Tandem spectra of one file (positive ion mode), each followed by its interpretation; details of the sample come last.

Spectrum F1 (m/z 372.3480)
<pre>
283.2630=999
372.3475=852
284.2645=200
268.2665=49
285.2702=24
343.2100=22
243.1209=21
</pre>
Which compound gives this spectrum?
Ion formula probably C22H46NO3+. This scan alone may not settle the call. RT = 6.5 min.
Peaks:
m/z 283.2630 C18H35O2+ (loss of C4H11NO)
m/z 372.3475 precursor

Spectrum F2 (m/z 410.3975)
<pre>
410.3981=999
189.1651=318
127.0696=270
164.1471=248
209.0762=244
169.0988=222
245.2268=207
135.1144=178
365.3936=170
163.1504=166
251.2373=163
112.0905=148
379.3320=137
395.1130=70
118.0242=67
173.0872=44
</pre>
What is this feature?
Ion formula probably C26H52NO2+. This scan alone may not settle the call. Much of the strong signal is not assigned to this ion. RT = 8.7 min

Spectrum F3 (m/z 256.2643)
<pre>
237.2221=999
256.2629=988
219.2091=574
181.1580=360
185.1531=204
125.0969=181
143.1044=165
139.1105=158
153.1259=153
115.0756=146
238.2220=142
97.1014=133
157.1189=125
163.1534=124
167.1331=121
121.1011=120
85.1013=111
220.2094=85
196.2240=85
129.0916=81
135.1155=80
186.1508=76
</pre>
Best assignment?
Ion formula probably C16H34NO+. This scan alone may not settle the call. Much of the strong signal is not assigned to this ion. RT = 7.1 min

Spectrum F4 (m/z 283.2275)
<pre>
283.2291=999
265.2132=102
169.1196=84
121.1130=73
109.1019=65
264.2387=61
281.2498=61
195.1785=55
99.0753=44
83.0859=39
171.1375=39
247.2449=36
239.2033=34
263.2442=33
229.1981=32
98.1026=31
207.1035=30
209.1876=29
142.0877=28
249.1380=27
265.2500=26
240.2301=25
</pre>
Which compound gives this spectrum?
Fragments with one fitting formula: 109.1019 C8H13+, 83.0859 C6H11+. Formula: undetermined. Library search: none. RT = 6.1 min

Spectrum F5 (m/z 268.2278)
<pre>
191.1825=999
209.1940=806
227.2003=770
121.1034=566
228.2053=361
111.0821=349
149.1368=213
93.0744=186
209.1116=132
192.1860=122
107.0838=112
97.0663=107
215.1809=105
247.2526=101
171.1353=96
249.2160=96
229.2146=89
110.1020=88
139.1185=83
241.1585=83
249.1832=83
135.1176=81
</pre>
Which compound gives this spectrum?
Ion formula probably C16H30NO2+. Much of the strong signal is not assigned to this ion. RT = 6.6 min

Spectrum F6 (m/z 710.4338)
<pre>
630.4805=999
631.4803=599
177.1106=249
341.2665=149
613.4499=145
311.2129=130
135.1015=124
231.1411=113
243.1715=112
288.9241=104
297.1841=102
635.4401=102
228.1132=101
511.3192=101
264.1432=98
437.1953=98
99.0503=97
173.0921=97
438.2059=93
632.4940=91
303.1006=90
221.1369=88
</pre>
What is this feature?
Precursor loses SO3 to 630.4805. Fragments with one fitting formula: 135.1015 C6H15O3+. Formula: undetermined. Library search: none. RT = 5.7 min

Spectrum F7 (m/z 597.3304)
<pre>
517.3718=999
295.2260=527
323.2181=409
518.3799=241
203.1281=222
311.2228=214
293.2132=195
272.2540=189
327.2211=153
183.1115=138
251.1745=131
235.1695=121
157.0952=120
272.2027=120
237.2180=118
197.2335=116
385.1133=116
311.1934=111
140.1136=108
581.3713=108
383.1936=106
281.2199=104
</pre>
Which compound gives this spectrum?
Ion formula probably C26H54NaO11S+. This ion alone may not settle the call. RT = 6.1 min.
Peaks:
m/z 203.1281 C10H19O4+
m/z 235.1695 C15H23O2+
m/z 237.2180 C14H30NaO+
m/z 293.2132 C15H33O3S+
m/z 311.2228 C18H31O4+
m/z 383.1936 C16H31O10+
m/z 385.1133 C12H26NaO10S+
m/z 517.3718 C26H54NaO8+ (loss of SO3)

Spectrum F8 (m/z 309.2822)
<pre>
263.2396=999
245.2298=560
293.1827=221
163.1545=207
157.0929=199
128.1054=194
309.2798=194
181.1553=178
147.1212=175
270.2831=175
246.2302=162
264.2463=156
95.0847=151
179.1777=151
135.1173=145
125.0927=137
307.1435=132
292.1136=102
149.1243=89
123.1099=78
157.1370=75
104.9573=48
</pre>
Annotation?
Precursor loses C2H6O to 263.2396. Formula: undetermined. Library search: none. RT = 8.6 min

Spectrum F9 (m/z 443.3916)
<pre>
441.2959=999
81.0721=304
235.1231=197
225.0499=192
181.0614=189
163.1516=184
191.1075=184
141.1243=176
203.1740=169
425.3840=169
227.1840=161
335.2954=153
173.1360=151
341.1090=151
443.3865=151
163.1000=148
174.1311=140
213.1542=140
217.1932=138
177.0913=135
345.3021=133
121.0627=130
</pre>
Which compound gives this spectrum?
Ion formula C30H51O2+; adduct and structure open. This scan alone may not settle the call. Much of the strong signal is not assigned to this ion. RT = 8.8 min

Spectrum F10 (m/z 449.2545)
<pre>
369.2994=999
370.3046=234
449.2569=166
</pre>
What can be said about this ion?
[M+Na]+ of C20H42O7S; probably 2-[2-(2-tetradecoxyethoxy)ethoxy]ethyl hydrogen sulfate, CCCCCCCCCCCCCCOCCOCCOCCOS(=O)(=O)O or a near isomer. Likely class: Organic sulfuric acids and derivatives. RT = 6.5 min.
Peaks:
m/z 369.2994 C20H42NaO4+ (loss of SO3)
m/z 449.2569 precursor
Candidates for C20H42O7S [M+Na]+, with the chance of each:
79% 2-[2-(2-tetradecoxyethoxy)ethoxy]ethyl hydrogen sulfate, CCCCCCCCCCCCCCOCCOCCOCCOS(=O)(=O)O
21% other

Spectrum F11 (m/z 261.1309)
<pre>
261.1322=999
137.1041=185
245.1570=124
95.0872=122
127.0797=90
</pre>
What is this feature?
Ion formula probably C12H21O6+. This scan alone may not settle the call. RT = 8.9 min

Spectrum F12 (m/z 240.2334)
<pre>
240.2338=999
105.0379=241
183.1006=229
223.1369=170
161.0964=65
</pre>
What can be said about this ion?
Ion formula C15H30NO+; adduct and structure open. This scan alone may not settle the call. RT = 9.3 min

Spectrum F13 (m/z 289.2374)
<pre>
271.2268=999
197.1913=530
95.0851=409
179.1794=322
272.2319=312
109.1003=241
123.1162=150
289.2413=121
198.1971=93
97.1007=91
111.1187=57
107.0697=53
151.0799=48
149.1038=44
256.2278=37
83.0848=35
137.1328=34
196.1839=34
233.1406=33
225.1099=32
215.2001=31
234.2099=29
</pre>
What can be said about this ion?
A weak lead: MG 13:0, C16H32O4, [M+H]+. RT = 6.0 min.
Peaks:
m/z 95.0851 C7H11+
m/z 97.1007 C7H13+
m/z 107.0697 C4H11O3+
m/z 109.1003 C8H13+
m/z 123.1162 C9H15+
m/z 179.1794 C13H23+
m/z 197.1913 C13H25O+ (loss of C3H8O3)
m/z 271.2268 C16H31O3+ (loss of H2O)

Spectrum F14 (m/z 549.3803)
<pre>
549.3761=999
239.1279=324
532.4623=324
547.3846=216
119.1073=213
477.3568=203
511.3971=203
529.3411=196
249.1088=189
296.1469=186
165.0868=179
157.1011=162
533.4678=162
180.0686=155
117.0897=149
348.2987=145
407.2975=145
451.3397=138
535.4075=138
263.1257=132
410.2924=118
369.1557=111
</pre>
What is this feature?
Fragments with one fitting formula: 157.1011 C12H13+, 119.1073 C6H15O2+. Formula: undetermined. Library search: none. RT = 8.3 min

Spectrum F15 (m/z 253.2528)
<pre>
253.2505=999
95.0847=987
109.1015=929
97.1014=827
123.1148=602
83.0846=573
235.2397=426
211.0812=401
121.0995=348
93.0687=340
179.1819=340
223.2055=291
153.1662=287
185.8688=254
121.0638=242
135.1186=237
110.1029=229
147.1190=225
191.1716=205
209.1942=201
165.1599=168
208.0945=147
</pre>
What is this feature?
Likely formula C17H32O ([M+H]+, ion C17H33O+). RT = 7.8 min

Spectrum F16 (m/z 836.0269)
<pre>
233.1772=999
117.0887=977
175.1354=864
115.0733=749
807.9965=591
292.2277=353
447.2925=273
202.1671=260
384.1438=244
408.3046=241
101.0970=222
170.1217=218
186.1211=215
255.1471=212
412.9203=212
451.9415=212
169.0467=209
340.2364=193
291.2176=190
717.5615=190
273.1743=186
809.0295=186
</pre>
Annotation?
Precursor loses C2H4 to 807.9965. Fragments with one fitting formula: 101.0970 C6H13O+. Formula: undetermined. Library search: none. RT = 9.1 min

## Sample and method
Sample origin: Homo sapiens
Acquired on: maXis
Study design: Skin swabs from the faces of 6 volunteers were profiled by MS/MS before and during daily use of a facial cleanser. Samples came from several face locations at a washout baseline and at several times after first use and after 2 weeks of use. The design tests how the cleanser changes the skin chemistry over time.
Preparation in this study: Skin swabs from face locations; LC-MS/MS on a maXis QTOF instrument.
This injection: time: day 14, 24 hours after use; material: facial skin swab; treatment: Colgate facial cleanser
Dataset: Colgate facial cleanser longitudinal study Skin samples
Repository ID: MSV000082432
